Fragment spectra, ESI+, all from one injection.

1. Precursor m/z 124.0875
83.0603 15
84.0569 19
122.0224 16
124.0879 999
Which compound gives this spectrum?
Tentative composition C6H10N3+. This scan alone may not settle the call. RT = 11.9 min

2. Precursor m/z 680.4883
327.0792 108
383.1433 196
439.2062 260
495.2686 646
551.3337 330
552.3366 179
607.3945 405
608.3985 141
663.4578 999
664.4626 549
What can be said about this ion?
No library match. Formula candidates: C35H71NO9P+ 0.47. Neutral losses: NH3 to 663.4578. RT = 12.5 min

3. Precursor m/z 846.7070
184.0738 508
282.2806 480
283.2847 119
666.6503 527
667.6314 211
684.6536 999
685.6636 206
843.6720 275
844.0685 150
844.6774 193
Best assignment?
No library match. Formula: undetermined. Neutral losses: C6H10O5 to 684.6536. RT = 12.1 min

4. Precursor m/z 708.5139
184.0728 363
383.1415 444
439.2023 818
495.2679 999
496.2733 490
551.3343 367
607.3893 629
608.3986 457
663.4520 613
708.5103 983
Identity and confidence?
Tentative composition C37H75NO9P+. This scan alone may not settle the call. RT = 12.3 min

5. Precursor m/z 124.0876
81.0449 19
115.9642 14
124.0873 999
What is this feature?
Tentative composition C6H10N3+. This scan alone may not settle the call. RT = 12.5 min.
Chance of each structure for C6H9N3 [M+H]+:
13% benzene-1,2,4-triamine, Nc1ccc(N)c(N)c1
8% benzene-1,3,5-triamine, Nc1cc(N)cc(N)c1
79% something else

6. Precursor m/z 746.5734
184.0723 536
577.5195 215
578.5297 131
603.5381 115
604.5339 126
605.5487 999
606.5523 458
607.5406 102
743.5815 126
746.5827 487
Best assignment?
Tentative composition C41H81NO8P+. Likely class: Glycerophospholipids. RT = 12.2 min

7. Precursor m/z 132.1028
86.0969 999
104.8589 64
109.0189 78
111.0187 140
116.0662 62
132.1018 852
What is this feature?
Tentatively Leucine, CC(C)CC(N)C(=O)O or a related isomer (C6H13NO2, [M+H]+). This scan alone may not settle the call. RT = 12.3 min.
Chance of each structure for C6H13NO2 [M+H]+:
50% Leucine, CC(C)CC(N)C(=O)O
4% Isoleucine, CCC(C)C(N)C(=O)O
46% something else

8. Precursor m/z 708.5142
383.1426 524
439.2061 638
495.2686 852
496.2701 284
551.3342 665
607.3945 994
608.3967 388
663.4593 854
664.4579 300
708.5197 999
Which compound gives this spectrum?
Tentative composition C37H75NO9P+. This scan alone may not settle the call. RT = 12.4 min

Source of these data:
MS platform: maXis
Run type: pooled QC
Study: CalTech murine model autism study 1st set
